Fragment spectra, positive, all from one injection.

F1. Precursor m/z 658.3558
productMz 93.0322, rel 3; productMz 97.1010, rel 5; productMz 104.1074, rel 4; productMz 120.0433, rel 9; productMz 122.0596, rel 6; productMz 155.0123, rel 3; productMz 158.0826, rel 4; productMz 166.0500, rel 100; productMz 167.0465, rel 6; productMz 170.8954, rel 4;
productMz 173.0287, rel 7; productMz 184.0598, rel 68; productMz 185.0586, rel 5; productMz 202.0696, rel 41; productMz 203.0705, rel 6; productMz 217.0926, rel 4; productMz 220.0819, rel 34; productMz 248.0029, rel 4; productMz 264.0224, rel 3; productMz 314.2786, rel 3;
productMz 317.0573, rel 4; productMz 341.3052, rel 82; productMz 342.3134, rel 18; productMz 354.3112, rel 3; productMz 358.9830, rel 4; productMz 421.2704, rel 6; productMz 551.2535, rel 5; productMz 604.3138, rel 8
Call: Small ions: 97.1010 C7H13+. Formula candidates: C36H52NO10+, score 0.16; C34H53NNaO10+, score 0.10. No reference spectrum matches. Eluted at 424 s.

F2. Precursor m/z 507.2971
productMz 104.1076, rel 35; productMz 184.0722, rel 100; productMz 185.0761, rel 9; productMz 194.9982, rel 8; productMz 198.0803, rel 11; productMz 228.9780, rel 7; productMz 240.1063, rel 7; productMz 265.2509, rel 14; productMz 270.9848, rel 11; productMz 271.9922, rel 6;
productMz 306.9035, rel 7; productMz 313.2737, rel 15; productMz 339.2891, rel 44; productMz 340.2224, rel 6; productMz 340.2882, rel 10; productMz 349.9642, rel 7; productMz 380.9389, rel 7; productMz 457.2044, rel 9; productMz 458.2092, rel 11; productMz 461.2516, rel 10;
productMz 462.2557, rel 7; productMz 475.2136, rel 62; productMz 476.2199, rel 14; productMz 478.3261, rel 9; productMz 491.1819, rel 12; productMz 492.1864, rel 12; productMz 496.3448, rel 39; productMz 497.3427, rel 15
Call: Small ions: 104.1076 C5H14NO+. No formula scored well. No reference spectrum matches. Eluted at 405 s.

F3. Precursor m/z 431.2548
productMz 95.0871, rel 6; productMz 107.0833, rel 4; productMz 109.1017, rel 10, assignment C8H13+; productMz 110.0704, rel 5; productMz 110.0849, rel 4; productMz 111.1073, rel 5; productMz 112.9997, rel 100, assignment CH6O4P+; productMz 114.0032, rel 7; productMz 121.0999, rel 4; productMz 123.1163, rel 6, assignment C9H15+;
productMz 132.0882, rel 4; productMz 143.0858, rel 4, assignment C11H11+; productMz 145.1033, rel 5; productMz 159.0149, rel 4; productMz 169.0255, rel 54, assignment C4H10O5P+; productMz 170.0301, rel 4; productMz 171.0304, rel 5; productMz 185.1276, rel 4; productMz 218.1213, rel 4; productMz 224.2376, rel 10;
productMz 225.2379, rel 5; productMz 254.1988, rel 4; productMz 255.2155, rel 6; productMz 260.2122, rel 4; productMz 262.2134, rel 10; productMz 274.2144, rel 5; productMz 428.3885, rel 41; productMz 429.3957, rel 14
Call: Best ion formula, uncertain: C22H40O6P+. This ion alone may not settle the call. Estimated probability 0.69. Eluted at 424 s.

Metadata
Source: Mus musculus
Acquired on: maXis
Background: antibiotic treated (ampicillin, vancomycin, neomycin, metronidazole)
Health: healthy
Treatment: gavage of Glycocholic acid
Method: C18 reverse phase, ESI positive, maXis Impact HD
Extract: methanol-water (7:3)
Material: duodenum
Title: Antibiotic Mice All Tissue
Tags: Antibiotics, Bile Acids, Mice tissue
MassIVE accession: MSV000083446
